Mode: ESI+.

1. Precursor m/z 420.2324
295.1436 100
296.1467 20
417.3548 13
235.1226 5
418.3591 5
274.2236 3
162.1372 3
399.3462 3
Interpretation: Candidate ion formulas, none certain: C25H30N3O3+ (56% of fragment height). Retention 2.8 min.

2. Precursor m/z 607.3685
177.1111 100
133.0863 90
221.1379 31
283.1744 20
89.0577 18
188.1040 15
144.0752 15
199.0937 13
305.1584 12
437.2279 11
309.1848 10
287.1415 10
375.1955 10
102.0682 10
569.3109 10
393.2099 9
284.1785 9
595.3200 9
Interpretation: Low-mass fragments fit 133.0863 C6H13O3+. Retention 3.4 min.

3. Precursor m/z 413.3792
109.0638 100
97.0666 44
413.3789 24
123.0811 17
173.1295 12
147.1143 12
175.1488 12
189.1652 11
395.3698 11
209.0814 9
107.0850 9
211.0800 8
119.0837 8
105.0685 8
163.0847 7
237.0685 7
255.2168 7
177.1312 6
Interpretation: Low-mass fragments fit 123.0811 C8H11O+, 107.0850 C8H11+. Retention 16.9 min.

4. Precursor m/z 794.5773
337.2734 100 C21H37O3+
335.2594 75 C21H35O3+
184.0743 54 C5H15NO4P+
261.2215 22 C18H29O+
338.2746 17
597.4898 15 C39H65O4+
615.4978 12 C39H67O5+
336.2646 11
519.2959 11
133.0993 10
263.2352 9
333.2400 9
598.4891 8
81.0684 8
185.0787 7
616.5087 7
175.1619 7
121.0969 7
Interpretation: Tentative composition C45H81NO8P+. (p = 0.73). Retention 15.3 min.

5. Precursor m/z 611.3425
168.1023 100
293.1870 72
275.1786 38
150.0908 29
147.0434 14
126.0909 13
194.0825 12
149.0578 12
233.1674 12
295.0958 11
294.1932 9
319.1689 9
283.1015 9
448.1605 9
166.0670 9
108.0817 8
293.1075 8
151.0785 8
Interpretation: Low-mass fragments fit 168.1023 C9H14NO2+. Retention 4.0 min.

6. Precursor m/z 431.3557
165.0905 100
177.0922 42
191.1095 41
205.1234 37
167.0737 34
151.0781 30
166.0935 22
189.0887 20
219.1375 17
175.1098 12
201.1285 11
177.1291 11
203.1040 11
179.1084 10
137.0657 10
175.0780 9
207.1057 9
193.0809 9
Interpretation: Tentative composition C28H47O3+. A better scan would help confirm this. Retention 15.8 min.

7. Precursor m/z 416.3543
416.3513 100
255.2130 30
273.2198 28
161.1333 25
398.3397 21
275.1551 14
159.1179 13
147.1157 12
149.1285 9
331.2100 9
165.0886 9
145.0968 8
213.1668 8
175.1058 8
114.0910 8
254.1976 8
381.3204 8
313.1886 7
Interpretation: Tentative composition C27H46NO2+. A better scan would help confirm this. Retention 6.9 min.

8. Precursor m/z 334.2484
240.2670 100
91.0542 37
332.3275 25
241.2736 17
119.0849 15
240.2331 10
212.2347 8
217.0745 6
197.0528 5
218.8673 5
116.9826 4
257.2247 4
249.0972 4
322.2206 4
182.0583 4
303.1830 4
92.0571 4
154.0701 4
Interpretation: Low-mass fragments fit 119.0849 C9H11+, 91.0542 C7H7+. Retention 8.7 min.

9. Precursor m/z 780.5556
184.0742 100
146.9826 35 C2H5NaO4P+
597.4841 24
721.4766 15 C39H71NaO8P+ (loss of C3H9N)
575.5015 12
185.0783 7
598.4827 6
355.2651 5
576.5055 5
480.2817 5
722.4713 4 C38H70NNaO8P+ (loss of C4H10)
337.2545 4
599.4902 3
Interpretation: Tentative composition C42H80NNaO8P+. Class: Glycerophospholipids. (p = 0.62). Retention 12.0 min.

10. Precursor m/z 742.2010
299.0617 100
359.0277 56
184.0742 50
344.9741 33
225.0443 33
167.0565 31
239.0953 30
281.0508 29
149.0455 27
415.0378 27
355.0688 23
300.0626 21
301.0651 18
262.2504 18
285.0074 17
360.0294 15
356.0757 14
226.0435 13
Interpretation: Low-mass fragments fit 167.0565 C6H7N4O2+, 149.0455 C6H5N4O+. Retention 15.4 min.

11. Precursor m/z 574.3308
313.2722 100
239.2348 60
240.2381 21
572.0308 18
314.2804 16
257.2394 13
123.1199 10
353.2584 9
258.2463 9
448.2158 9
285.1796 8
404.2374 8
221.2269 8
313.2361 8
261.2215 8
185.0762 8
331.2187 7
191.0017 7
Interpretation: Tentative composition C25H52NO11S+. A better scan would help confirm this. Retention 6.8 min.

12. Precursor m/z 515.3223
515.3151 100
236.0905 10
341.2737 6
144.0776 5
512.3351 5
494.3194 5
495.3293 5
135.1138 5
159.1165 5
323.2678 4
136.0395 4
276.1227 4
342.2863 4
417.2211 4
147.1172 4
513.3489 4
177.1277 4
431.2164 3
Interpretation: Low-mass fragments fit 159.1165 C12H15+, 147.1172 C11H15+. Retention 7.8 min.

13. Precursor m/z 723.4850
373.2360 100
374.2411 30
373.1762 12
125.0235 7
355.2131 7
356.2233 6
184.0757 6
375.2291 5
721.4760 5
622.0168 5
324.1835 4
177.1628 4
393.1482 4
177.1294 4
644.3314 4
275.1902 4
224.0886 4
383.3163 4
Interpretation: Candidate ion formulas, none certain: C39H67N2O10+ (74% of fragment height). Low-mass fragments fit 125.0235 C6H5O3+. Retention 9.2 min.

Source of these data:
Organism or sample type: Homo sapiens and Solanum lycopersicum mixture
Acquired on: maXis
This injection: extract: 70/30 methanol/water, SPE Oasis HLB; material: mixture of human serum (NIST SRM 1950), human fecal extracts and tomato seedling extract; serum percent: 20
Project: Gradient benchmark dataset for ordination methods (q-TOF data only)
